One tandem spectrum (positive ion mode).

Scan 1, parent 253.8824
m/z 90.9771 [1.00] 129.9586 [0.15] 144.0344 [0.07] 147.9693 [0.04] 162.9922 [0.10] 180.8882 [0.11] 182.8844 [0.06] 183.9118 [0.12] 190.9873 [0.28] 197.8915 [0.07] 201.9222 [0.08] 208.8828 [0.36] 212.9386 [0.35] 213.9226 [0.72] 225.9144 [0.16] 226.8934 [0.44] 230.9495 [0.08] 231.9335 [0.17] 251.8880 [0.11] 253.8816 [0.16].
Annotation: Likely inorganic or metal-containing ion. Confidence 0.80. It comes off at 0.3 min.

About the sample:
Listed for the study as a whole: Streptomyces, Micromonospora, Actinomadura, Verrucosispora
MS platform: Q Exactive
Preparation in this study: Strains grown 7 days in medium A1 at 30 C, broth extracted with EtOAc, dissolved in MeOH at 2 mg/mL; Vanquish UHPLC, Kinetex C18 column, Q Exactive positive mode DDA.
This injection: strain: PTE-073; extract: ethyl acetate; material: bacterial culture crude extract; time: 7 days; medium: medium A1; method: Q Exactive, C18, positive mode
Project: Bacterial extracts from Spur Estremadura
